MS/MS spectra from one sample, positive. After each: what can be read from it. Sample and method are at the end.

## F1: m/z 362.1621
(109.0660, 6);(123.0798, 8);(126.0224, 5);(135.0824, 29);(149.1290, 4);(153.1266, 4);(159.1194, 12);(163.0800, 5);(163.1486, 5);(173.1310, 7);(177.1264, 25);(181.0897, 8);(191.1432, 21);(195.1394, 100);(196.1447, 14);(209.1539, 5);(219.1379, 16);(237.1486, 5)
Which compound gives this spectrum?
Best ion formula, uncertain: C16H28NO6S+. This scan alone may not settle the call. RT = 219 s

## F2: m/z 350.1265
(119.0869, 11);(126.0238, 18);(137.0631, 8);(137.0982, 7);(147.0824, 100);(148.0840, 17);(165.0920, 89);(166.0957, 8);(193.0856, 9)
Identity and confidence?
Best ion formula, uncertain: C14H24NO7S+. Another ion of the same compound would help confirm this. RT = 169 s

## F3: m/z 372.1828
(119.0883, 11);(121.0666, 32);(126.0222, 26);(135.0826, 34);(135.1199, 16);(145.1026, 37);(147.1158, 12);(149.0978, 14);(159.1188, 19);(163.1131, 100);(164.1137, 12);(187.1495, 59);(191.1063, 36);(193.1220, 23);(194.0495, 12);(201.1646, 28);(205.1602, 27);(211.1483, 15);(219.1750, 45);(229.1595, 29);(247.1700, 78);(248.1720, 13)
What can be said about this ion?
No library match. Formula: undetermined. By mass alone: 147.1158 C11H15+. RT = 195 s

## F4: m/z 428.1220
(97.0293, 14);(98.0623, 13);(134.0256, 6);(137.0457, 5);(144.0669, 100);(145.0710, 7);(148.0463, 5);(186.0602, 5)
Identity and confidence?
Fragments: 186.0602 C4H12NO7+, 137.0457 C5H5N4O+. C16H22N5O7S+; most likely C16H21N5O7S as [M+H]+. No structure assigned. RT = 70 s

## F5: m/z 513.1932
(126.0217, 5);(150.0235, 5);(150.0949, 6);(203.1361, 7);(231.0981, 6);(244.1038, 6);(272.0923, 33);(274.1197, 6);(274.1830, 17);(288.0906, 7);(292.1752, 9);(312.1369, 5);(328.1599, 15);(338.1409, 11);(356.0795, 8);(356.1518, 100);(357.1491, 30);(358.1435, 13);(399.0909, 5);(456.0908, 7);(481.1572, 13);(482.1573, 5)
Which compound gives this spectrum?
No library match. Ranked ion formulas (unconfirmed): C27H28F3N4OS+ (score 0.17, explains 93%). RT = 182 s

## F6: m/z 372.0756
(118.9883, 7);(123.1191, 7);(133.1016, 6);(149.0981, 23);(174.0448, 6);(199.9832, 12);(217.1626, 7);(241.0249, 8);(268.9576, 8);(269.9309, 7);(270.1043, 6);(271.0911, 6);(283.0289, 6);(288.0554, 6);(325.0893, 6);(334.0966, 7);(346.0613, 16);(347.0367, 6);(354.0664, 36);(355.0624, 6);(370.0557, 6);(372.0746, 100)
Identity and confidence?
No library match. Formula: undetermined. Mass differences fit H2O to 354.0664. By mass alone: 133.1016 C10H13+. RT = 184 s

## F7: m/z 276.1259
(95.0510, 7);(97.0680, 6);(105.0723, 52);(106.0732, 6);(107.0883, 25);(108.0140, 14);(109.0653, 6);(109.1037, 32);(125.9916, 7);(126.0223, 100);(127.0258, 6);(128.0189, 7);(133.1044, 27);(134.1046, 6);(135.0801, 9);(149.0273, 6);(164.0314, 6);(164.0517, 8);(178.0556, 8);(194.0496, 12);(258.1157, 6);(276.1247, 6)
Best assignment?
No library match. Formula: undetermined. By mass alone: 109.0653 C7H9O+. RT = 225 s

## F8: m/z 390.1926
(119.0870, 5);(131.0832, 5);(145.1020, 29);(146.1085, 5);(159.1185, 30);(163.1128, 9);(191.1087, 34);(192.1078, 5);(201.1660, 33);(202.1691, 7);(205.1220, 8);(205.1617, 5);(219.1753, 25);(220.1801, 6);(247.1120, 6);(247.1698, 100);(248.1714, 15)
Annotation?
Peaks explained: 247.1698 C16H23O2+, 201.1660 C12H25S+, 191.1087 C9H19O2S+. Best ion formula, uncertain: C18H32NO6S+. RT = 230 s

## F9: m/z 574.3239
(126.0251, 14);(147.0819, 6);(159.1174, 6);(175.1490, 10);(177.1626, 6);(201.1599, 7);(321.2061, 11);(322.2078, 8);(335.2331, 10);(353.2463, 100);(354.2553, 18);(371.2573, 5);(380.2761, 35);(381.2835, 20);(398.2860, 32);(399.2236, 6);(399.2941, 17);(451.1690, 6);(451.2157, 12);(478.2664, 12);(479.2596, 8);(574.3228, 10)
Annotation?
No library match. Formula: undetermined. By mass alone: 159.1174 C12H15+. RT = 231 s

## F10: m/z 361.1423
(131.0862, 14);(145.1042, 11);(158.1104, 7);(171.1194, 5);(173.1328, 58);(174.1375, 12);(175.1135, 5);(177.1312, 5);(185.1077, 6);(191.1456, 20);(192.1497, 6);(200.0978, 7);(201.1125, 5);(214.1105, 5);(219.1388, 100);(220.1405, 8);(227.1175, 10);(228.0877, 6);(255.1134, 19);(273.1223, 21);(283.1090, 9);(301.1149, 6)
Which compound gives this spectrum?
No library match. Ranked ion formulas (unconfirmed): C15H25N2O6S+ (score 0.21, explains 88%). By mass alone: 173.1328 C13H17+, 131.0862 C10H11+. RT = 185 s

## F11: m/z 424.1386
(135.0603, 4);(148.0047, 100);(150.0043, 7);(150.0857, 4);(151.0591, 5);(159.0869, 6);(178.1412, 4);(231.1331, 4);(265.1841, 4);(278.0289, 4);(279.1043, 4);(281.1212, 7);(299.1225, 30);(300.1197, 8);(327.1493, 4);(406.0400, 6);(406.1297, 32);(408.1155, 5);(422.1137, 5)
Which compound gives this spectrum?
Composition C18H27NNaO7S+; not identified further. Another ion of the same compound would help confirm this. RT = 216 s

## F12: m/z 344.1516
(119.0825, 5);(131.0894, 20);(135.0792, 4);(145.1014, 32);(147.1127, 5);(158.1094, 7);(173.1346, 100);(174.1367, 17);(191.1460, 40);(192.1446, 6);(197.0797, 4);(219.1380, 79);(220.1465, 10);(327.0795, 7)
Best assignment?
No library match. Ranked ion formulas (unconfirmed): C16H26NO5S+ (score 0.32, explains 70%). By mass alone: 145.1014 C11H13+. RT = 188 s

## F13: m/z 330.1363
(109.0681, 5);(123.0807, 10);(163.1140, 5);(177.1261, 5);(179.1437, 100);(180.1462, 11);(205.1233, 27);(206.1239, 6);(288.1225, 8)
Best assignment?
Fragments: 179.1437 C12H19O+, 177.1261 C12H17O+, 163.1140 C8H19OS+, 123.0807 C8H11O+. Best ion formula, uncertain: C15H24NO5S+. RT = 231 s.
Chance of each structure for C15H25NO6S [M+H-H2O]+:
CCCCCc1cc(C)c(C(O)CC(=O)NCCS(=O)(=O)O)o1 (in silico): 0.11
not listed: 0.89

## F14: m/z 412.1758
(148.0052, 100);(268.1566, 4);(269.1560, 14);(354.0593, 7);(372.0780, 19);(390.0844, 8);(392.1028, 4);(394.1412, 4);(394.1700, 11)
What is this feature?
Peaks explained: 269.1560 C15H25O2S+, 268.1566 C11H26NO4S+, 148.0052 C4H6NO3S+. Best ion formula, uncertain: C18H31NNaO6S+. RT = 195 s

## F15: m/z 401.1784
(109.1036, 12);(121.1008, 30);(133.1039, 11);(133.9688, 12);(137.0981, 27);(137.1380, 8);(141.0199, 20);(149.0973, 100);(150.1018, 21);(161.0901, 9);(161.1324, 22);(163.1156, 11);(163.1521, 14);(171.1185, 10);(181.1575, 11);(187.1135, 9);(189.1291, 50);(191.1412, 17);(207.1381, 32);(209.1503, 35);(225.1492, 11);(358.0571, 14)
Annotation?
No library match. Formula: undetermined. By mass alone: 161.1324 C12H17+, 121.1008 C9H13+. RT = 180 s

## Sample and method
Source given for the study: animalia
Instrument: maXis
Preparation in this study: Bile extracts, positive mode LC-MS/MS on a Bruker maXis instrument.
Method: positive mode LC-MS/MS, maXis
Material: bile
Dataset: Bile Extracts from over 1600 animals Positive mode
